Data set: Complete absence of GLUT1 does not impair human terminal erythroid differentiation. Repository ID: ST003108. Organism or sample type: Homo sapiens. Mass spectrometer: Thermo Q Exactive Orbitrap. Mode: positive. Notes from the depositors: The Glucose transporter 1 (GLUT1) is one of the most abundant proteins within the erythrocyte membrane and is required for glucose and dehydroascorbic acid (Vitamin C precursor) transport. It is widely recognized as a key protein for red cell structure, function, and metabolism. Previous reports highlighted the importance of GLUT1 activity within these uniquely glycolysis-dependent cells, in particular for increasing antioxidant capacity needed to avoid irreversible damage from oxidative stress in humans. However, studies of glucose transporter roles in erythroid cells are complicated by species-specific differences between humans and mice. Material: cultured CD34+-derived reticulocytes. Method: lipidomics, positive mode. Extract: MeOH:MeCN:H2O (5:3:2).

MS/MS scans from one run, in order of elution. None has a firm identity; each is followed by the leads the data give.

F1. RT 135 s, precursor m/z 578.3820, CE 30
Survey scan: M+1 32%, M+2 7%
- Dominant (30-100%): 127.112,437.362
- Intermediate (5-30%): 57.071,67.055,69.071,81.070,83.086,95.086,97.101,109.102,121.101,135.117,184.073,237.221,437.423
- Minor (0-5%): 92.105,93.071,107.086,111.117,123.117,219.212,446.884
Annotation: Composition C29H57NO8P+; not identified further. Likely class: Glycerophospholipids.
Annotated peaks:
  237.221: C16H29O+
  184.073: C5H15NO4P+
  135.117: C10H15+
  127.112: C8H15O+
  123.117: C9H15+
  121.101: C9H13+
  111.117: C8H15+
  109.102: C8H13+
  97.101: C7H13+
  95.086: C7H11+
  83.086: C6H11+
  81.070: C6H9+
  69.071: C5H9+
  67.055: C5H7+
  57.071: C4H9+

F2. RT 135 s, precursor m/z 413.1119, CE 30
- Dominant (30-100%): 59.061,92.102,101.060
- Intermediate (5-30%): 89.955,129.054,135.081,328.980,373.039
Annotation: Small ions: 135.081 C9H11O+, 101.060 C5H9O2+. The spectrum may be mixed.

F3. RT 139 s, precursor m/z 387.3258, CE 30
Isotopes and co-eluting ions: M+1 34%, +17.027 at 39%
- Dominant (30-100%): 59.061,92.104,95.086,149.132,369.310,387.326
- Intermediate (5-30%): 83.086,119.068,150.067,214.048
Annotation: Small ions: 95.086 C7H11+, 83.086 C6H11+.
